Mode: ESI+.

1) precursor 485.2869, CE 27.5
57.0343   5 = C3H5O+, 57.0706   22 = C4H9+, 67.0550   5 = C5H7+, 69.0706   4 = C5H9+, 69.8991   6, 71.0862   16 = C5H11+, 81.0705   10 = C6H9+, 83.0860   4, 85.1017   9 = C6H13+, 91.0546   10 = C7H7+, 95.0859   10 = C7H11+, 98.9845   19 = H4O4P+, 105.0701   43 = C8H9+, 109.1017   5 = C8H13+, 133.1010   38 = C10H13+, 155.0102   10 = C3H8O5P+, 313.2731   100 = C19H37O3+ (C3H9O6P lost), 449.2668   8 = C22H42O7P+ (2 H2O lost)
Tentatively the lipid LPG 16:0 (C22H45O9P, [M+H]+). Estimated probability 0.65.

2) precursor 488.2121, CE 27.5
69.0339   25 = C4H5O+, 70.0657   32, 81.0339   26 = C5H5O+, 81.0701   27 = C6H9+, 85.0288   56 = C4H5O2+, 95.0859   37 = C7H11+, 97.0652   55 = C6H9O+, 99.0442   33 = C5H7O2+, 105.0341   28 = C7H5O+, 105.0700   32 = C8H9+, 107.0495   27 = C7H7O+, 127.0388   46 = C6H7O3+, 145.0493   28 = C6H9O4+, 163.0385   32 = C9H7O3+, 163.0756   55 = C10H11O2+, 167.0708   25 = C9H11O3+, 195.1008   100 = C11H15O3+, 261.1112   60
Best ion formula, uncertain: C22H34NO11+. Estimated probability 0.83.

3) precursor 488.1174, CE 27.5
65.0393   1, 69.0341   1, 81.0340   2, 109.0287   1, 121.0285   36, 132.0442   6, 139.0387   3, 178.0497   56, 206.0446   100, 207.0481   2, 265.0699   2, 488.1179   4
Candidate ion formulas, none certain: C23H22NO11+ (93% of fragment height). Assuming C23H22NO11+: fragments: 206.0446 C10H8NO4+, 178.0497 C9H8NO3+, 121.0285 C7H5O2+. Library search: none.

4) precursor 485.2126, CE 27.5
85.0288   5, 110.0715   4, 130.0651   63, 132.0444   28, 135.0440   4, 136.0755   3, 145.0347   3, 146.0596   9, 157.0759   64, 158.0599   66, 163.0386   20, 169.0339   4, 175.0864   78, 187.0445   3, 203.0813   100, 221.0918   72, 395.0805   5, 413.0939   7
Candidate ion formulas, none certain: C22H33N2O10+ (88% of fragment height). Assuming C22H33N2O10+: main product ions: 221.0918 C11H13N2O3+, 203.0813 C11H11N2O2+, 175.0864 C10H11N2O+, 163.0386 C9H7O3+, 158.0599 C10H8NO+, 157.0759 C10H9N2+, 146.0596 C9H8NO+, 132.0444 C8H6NO+, 130.0651 C9H8N+, 85.0288 C4H5O2+. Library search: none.

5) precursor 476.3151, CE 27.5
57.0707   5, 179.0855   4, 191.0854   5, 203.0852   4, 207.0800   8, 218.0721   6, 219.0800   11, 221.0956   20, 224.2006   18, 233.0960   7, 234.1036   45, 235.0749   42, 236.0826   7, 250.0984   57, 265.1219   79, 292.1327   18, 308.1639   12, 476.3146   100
Candidate ion formulas, none certain: C31H42NO3+ (95% of fragment height). If right, neutral C31H41NO3, [M+H]+. Assuming C31H42NO3+: fragments: 308.1639 C20H22NO2+, 292.1327 C19H18NO2+, 265.1219 C18H17O2+, 235.0749 C16H11O2+, 233.0960 C17H13O+, 224.2006 C14H26NO+, 221.0956 C16H13O+, 219.0800 C16H11O+, 207.0800 C15H11O+, 203.0852 C16H11+, 191.0854 C15H11+, 179.0855 C14H11+, 57.0707 C4H9+. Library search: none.

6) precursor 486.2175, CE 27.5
72.0450   22 = C3H6NO+, 81.0340   17 = C5H5O+, 90.0554   36 = C3H8NO2+, 97.0287   12 = C5H5O2+, 98.0240   15 = C4H4NO2+, 109.0286   26 = C6H5O2+, 116.0344   23 = C4H6NO3+, 124.0757   25 = C7H10NO+, 127.0389   14 = C6H7O3+, 142.0864   17 = C7H12NO2+, 184.0966   28 = C9H14NO3+, 202.1071   100 = C9H16NO4+, 220.1175   23 = C9H18NO5+, 230.1024   13 = C10H16NO5+, 262.1283   20 = C11H20NO6+, 328.1385   82, 346.1488   18, 364.1596   47 = C15H26NO9+ (C4H10O4 lost)
Likely formula C19H35NO13 ([M+H]+, ion C19H36NO13+). Estimated probability 0.85.

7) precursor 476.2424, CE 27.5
250.0855   3 = C16H12NO2+, 263.0578   6 = C16H9NO3+•, 278.0809   23 = C17H12NO3+ (C12H22O2 lost), 288.0655   4 = C18H10NO3+ (C11H24O2 lost), 302.0803   5 = C19H12NO3+ (C10H22O2 lost), 303.0880   3, 304.0954   3, 306.0750   5, 307.0833   12 = C18H13NO4+•, 316.0967   3 = C20H14NO3+ (C9H20O2 lost), 322.1070   15 = C19H16NO4+ (C10H18O lost), 330.0750   5, 414.2058   7 = C27H28NO3+ (C2H6O2 lost), 442.2004   13 = C28H28NO4+ (CH6O lost), 443.2086   26 = C28H29NO4+•, 458.2322   15 = C29H32NO4+ (H2O lost), 461.2206   3 = C28H31NO5+•, 476.2426   100 = C29H34NO5+ (precursor)
Best ion formula, uncertain: C29H34NO5+. Estimated probability 0.69.

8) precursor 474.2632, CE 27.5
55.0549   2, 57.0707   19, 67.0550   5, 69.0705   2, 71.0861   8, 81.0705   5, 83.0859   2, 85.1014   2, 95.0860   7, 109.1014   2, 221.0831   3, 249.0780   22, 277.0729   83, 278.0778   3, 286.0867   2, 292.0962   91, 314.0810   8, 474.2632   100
Candidate ion formulas, none certain: C30H36NO4+ (80% of fragment height). Assuming C30H36NO4+: fragments: 292.0962 C18H14NO3+, 95.0860 C7H11+, 81.0705 C6H9+, 71.0861 C5H11+, 67.0550 C5H7+, 57.0707 C4H9+. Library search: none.

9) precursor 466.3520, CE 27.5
55.0550   2, 57.0707   4, 67.0549   7 = C5H7+, 69.0706   3, 71.0862   2, 81.0704   4, 85.1015   2, 95.0495   2, 95.0859   2, 109.0286   2, 109.1013   3, 123.0440   2, 207.1742   2, 235.1704   1, 249.1845   2, 361.3095   100 = C24H41O2+ (C3H7NO3 lost), 362.3121   4, 466.3583   4 = C27H48NO5+ (precursor)
Best ion formula, uncertain: C27H48NO5+. Estimated probability 0.70.

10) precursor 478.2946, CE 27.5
67.0549   7 = C5H7+, 81.0704   9 = C6H9+, 95.0857   8 = C7H11+, 207.0800   15 = C15H11O+, 210.1850   16 = C13H24NO+, 222.1036   17 = C16H14O+•, 223.0753   10 = C15H11O2+, 235.0745   10, 237.0907   10 = C16H13O2+, 238.0984   20 = C16H14O2+•, 250.0986   30 = C17H14O2+•, 251.0700   23 = C16H11O3+, 253.1219   35 = C17H17O2+, 266.0932   27 = C17H14O3+•, 281.1167   52 = C18H17O3+ (C12H23NO lost), 308.1275   24 = C19H18NO3+ (C11H22O lost), 324.1586   17 = C20H22NO3+ (C10H18O lost), 478.2951   100 = C30H40NO4+ (precursor)
Best ion formula, uncertain: C30H40NO4+. Estimated probability 0.53.

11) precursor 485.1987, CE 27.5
71.0512   1, 71.0547   1, 81.0702   2 = C6H9+, 95.0858   1, 137.1323   1, 161.0296   1, 203.0533   2 = C6H12NaO6+, 227.0520   1, 237.1458   2 = C12H22NaO3+, 245.0633   6 = C8H14NaO7+, 271.0420   1, 289.0524   40 = C9H14NaO9+ (C12H20O2 lost), 399.1943   1, 441.2084   7 = C20H34NaO9+ (CO2 lost), 485.1987   100 = C21H34NaO11+ (precursor)
Best ion formula, uncertain: C21H34NaO11+. Estimated probability 0.83.

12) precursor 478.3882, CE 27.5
55.0550   1, 57.0706   3, 67.0550   2, 69.0705   2, 71.0861   2, 79.0547   1, 81.0703   2, 85.1017   1, 95.0495   2, 95.0860   2, 109.0286   2, 123.0440   2, 207.1738   2, 235.1686   1, 249.1848   2, 324.2525   1, 361.3092   100 = C24H41O2+ (C5H11NO2 lost), 362.3123   5
Best ion formula, uncertain: C29H52NO4+. Estimated probability 0.76.

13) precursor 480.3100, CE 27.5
105.0700   5 = C8H9+, 107.0493   37 = C7H7O+, 115.0544   7 = C9H7+, 121.0648   9 = C8H9O+, 137.0596   4 = C8H9O2+, 143.0490   7 = C10H7O+, 145.0645   6 = C10H9O+, 175.0752   4 = C11H11O2+, 177.0781   5 = C10H11NO2+•, 178.0860   12 = C10H12NO2+, 204.1016   13 = C12H14NO2+, 228.1017   5 = C14H14NO2+, 232.0964   14 = C13H14NO3+, 246.1120   8 = C14H16NO3+, 269.1166   5 = C17H17O3+, 296.1274   8 = C18H18NO3+ (C12H24O lost), 360.3253   4, 480.3109   100 = C30H42NO4+ (precursor)
Best ion formula, uncertain: C30H42NO4+. Estimated probability 0.83.

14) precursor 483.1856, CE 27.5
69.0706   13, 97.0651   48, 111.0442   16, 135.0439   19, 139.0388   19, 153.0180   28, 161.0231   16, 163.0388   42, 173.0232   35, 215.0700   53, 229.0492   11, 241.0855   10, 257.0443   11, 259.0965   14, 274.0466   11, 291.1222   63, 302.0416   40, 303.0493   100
Fragments with one fitting formula: 139.0388 C7H7O3+, 111.0442 C6H7O2+, 97.0651 C6H9O+, 69.0706 C5H9+. No confident formula. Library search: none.

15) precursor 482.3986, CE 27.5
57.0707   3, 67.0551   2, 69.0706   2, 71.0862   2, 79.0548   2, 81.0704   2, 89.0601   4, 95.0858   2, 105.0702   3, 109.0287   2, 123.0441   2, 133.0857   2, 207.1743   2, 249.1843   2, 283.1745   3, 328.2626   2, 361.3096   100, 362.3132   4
Candidate ion formulas, none certain: C32H52NO2+ (79% of fragment height). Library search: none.

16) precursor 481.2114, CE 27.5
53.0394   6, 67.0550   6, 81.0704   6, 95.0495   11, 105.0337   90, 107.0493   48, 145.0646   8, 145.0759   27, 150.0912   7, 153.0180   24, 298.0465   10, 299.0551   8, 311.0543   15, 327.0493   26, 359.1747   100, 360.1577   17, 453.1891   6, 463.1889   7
Fragments with one fitting formula: 150.0912 C9H12NO+, 145.0759 C9H9N2+, 107.0493 C7H7O+, 95.0495 C6H7O+, 81.0704 C6H9+. Candidate ion formulas, none certain: C30H29N2O4+ (62% of fragment height). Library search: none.

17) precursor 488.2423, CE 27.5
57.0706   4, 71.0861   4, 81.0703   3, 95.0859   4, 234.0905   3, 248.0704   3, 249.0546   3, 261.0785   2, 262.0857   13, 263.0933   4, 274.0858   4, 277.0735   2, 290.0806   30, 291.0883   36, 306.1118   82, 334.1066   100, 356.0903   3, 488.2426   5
Candidate ion formulas, none certain: C30H34NO5+ (89% of fragment height); C22H38N3O7S+ (92% of fragment height). Assuming C30H34NO5+: fragment formulas: 334.1066 C20H16NO4+, 306.1118 C19H16NO3+, 290.0806 C18H12NO3+, 262.0857 C17H12NO2+, 95.0859 C7H11+, 71.0861 C5H11+. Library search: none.

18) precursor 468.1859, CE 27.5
95.0495   11 = C6H7O+, 97.0651   37 = C6H9O+, 104.1075   8, 160.0518   9, 161.0595   27 = C10H9O2+, 163.0388   54 = C9H7O3+, 167.0851   9 = C13H11+, 173.0593   9 = C11H9O2+, 184.0730   10 = C9H12O4+•, 189.0908   26 = C12H13O2+, 195.0802   14 = C14H11O+, 213.0907   23 = C14H13O2+, 215.0701   24 = C13H11O3+, 217.0860   12 = C13H13O3+, 231.1010   13 = C14H15O3+, 241.0857   15 = C15H13O3+, 259.0963   100 = C15H15O4+, 277.1070   10 = C15H17O5+ (C7H13NO5 lost)
Likely formula C22H26O10 ([M+NH4]+, ion C22H30NO10+). Estimated probability 0.79.

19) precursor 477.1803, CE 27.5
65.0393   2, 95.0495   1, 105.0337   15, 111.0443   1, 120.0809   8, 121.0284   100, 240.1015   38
Candidate ion formulas, none certain: C30H25N2O4+ (100% of fragment height). If right, neutral C30H24N2O4, [M+H]+. Assuming C30H25N2O4+: peaks explained: 240.1015 C15H14NO2+, 121.0284 C7H5O2+, 120.0809 C8H10N+, 105.0337 C7H5O+. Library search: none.

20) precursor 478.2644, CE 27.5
79.0548   13 = C6H7+, 81.0340   8 = C5H5O+, 81.0704   100 = C6H9+, 85.0289   31 = C4H5O2+, 93.0703   19 = C7H9+, 95.0860   11 = C7H11+, 97.0287   8 = C5H5O2+, 99.0444   15 = C5H7O2+, 103.0392   44 = C4H7O3+, 105.0338   22 = C7H5O+, 107.0857   12 = C8H11+, 127.0389   40 = C6H7O3+, 135.1168   12 = C10H15+, 137.1323   25 = C10H17+, 145.0493   33 = C6H9O4+, 163.0599   44 = C6H11O5+, 307.1015   24 = C12H19O9+ (C10H21NO lost), 460.2762   10
[M+NH4]+ of C22H36O10; a weak lead is C=CC(C)(CCC=C(C)C)OC1OC(COC(=O)CC(C)(O)CC(=O)O)C(O)C(O)C1O or something close to it. Estimated probability 0.50.
Structure candidates for C22H36O10 [M+NH4]+, most likely first: 0.22 C=CC(C)(CCC=C(C)C)OC1OC(COC(=O)CC(C)(O)CC(=O)O)C(O)C(O)C1O | 0.78 not listed

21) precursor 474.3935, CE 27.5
55.0550   1, 69.0705   4 = C5H9+, 73.0291   2 = C3H5O2+, 73.0654   2, 106.0652   1, 120.0809   1, 122.0599   2, 135.0678   3, 148.0754   2, 206.1897   1, 218.1904   2, 232.2056   1, 234.1843   2, 248.2005   11 = C16H26NO+, 260.2001   2, 360.3254   52 = C24H42NO+ (C6H10O2 lost), 361.3292   2, 474.3936   100 = C30H52NO3+ (precursor)
Best ion formula, uncertain: C30H52NO3+. Estimated probability 0.86.

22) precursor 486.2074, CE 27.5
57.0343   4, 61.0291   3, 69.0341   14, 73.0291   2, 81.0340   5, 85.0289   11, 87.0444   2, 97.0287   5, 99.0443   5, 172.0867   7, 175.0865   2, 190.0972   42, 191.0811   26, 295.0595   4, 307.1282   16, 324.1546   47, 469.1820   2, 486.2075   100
Losses from the precursor: C6H10O5 to 324.1546. Candidate ion formulas, none certain: C21H32N3O10+ (93% of fragment height). Assuming C21H32N3O10+: assigned ions: 469.1820 C21H29N2O10+, 324.1546 C15H22N3O5+, 307.1282 C15H19N2O5+, 191.0811 C10H11N2O2+, 190.0972 C10H12N3O+, 175.0865 C10H11N2O+, 172.0867 C10H10N3+, 99.0443 C5H7O2+, 97.0287 C5H5O2+, 87.0444 C4H7O2+, 85.0289 C4H5O2+, 81.0340 C5H5O+, 73.0291 C3H5O2+, 69.0341 C4H5O+, 61.0291 C2H5O2+, 57.0343 C3H5O+. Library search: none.

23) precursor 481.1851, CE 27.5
67.0549   4 = C5H7+, 69.0706   2, 81.0704   4 = C6H9+, 95.0858   3, 153.0179   23 = C7H5O4+, 165.0181   4, 199.0388   3, 227.0335   4 = C13H7O4+, 253.0488   3, 295.0596   2, 311.0540   5, 323.0546   4, 327.0495   4 = C17H11O7+ (C10H18O lost), 339.0490   6 = C18H11O7+ (C9H18O lost), 351.0488   3, 463.1742   100 = C27H27O7+ (H2O lost), 464.1779   4, 481.1854   8 = C27H29O8+ (precursor)
Likely formula C27H28O8 ([M+H]+, ion C27H29O8+). Estimated probability 0.80.

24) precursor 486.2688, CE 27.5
57.0707   22 = C4H9+, 67.0549   13 = C5H7+, 69.0706   25 = C5H9+, 71.0862   17 = C5H11+, 81.0704   13 = C6H9+, 95.0859   21 = C7H11+, 98.0603   30 = C5H8NO+, 178.0861   14 = C10H12NO2+, 206.0809   19 = C11H12NO3+, 206.1167   13, 224.0910   11 = C11H14NO4+, 332.2215   45 = C20H30NO3+ (C4H10O6 lost), 360.2162   17 = C21H30NO4+ (C3H10O5 lost), 378.2267   51 = C21H32NO5+ (C3H8O4 lost), 406.2585   42 = C23H36NO5+ (CH4O4 lost), 468.1727   31, 468.2576   48, 486.2678   100 = C24H40NO9+ (precursor)
Best ion formula, uncertain: C24H40NO9+. Estimated probability 0.83.

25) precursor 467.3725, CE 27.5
55.0550   10 = C4H7+, 57.0707   33 = C4H9+, 59.0498   4 = C3H7O+, 67.0549   85 = C5H7+, 69.0705   8 = C5H9+, 71.0863   25 = C5H11+, 79.0546   4 = C6H7+, 81.0704   24 = C6H9+, 83.0861   12 = C6H11+, 85.1018   11 = C6H13+, 91.0546   5 = C7H7+, 95.0859   26 = C7H11+, 97.1015   5 = C7H13+, 109.1014   66 = C8H13+, 119.0854   6 = C9H11+, 173.1171   22 = C9H17O3+, 239.2367   7 = C16H31O+, 467.3727   100 = C28H51O5+ (precursor)
Best ion formula, uncertain: C28H51O5+. Estimated probability 0.81.

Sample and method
Organism listed for the study: Houttuynia cordata
Mass spectrometer: Q Exactive
Data set: Reference metabolome of Houttuynia cordata, several tissues, redundant spectra removed
